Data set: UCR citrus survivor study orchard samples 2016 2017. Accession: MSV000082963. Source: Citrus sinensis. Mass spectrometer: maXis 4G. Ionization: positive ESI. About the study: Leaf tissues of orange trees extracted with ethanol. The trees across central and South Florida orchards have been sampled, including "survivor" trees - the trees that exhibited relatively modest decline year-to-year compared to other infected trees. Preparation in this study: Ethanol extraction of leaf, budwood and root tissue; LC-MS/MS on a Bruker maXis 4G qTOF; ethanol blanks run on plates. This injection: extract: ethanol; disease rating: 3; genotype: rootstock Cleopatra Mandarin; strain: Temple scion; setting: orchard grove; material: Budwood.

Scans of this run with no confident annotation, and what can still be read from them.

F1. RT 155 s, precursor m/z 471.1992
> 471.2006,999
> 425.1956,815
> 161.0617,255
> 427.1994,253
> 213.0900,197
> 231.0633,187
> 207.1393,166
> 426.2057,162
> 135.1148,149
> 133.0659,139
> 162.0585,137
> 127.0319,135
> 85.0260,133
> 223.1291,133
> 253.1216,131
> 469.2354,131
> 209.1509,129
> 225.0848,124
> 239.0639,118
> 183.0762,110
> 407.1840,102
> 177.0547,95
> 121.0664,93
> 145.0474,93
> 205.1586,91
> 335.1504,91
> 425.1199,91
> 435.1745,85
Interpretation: Best ion formula, uncertain: C24H32NaO8+. Class: Steroids and steroid derivatives. Confidence 0.86.
Assigned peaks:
m/z 85.0260 C2H6NaO2+
m/z 133.0659 C9H9O+
m/z 145.0474 C4H10NaO4+
m/z 177.0547 C10H9O3+
m/z 183.0762 C11H12NaO+
m/z 205.1586 C14H21O+
m/z 207.1393 C13H19O2+
m/z 209.1509 C11H22NaO2+
m/z 223.1291 C11H20NaO3+
m/z 335.1504 C18H23O6+
m/z 407.1840 C23H28NaO5+ (loss of CH2O2 + H2O)
m/z 425.1956 C23H30NaO6+ (loss of CH2O2)
m/z 471.2006 C24H32NaO8+ (precursor)

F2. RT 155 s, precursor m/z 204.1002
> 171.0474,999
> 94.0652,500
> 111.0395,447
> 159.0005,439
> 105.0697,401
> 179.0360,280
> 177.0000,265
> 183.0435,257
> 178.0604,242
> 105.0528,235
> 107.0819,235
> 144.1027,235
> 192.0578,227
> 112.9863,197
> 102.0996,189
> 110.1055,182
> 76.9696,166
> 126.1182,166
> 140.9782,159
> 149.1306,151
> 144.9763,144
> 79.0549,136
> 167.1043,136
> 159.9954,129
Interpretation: Ion formula C12H14NO2+; adduct and structure open. This scan alone may not settle the call. Much of the strong signal is not assigned to this ion.

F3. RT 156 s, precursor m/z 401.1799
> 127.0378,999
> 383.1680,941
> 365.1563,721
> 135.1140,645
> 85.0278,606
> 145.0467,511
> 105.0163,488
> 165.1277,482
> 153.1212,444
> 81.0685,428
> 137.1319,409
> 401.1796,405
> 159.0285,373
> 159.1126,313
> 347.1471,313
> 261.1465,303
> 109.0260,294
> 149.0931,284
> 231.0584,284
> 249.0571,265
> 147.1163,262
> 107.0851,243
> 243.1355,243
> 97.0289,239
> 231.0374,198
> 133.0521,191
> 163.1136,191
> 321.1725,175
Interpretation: Best ion formula, uncertain: C19H29O9+. This scan alone may not settle the call. Confidence 0.73.
Assigned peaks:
m/z 81.0685 C6H9+
m/z 85.0278 C4H5O2+
m/z 97.0289 C5H5O2+
m/z 107.0851 C8H11+
m/z 127.0378 C6H7O3+
m/z 137.1319 C10H17+
m/z 147.1163 C11H15+
m/z 159.0285 C6H7O5+
m/z 165.1277 C11H17O+
m/z 243.1355 C16H19O2+
m/z 261.1465 C16H21O3+
m/z 347.1471 C19H23O6+ (loss of 3 H2O)
m/z 365.1563 C19H25O7+ (loss of 2 H2O)
m/z 383.1680 C19H27O8+ (loss of H2O)
m/z 401.1796 C19H29O9+ (precursor)
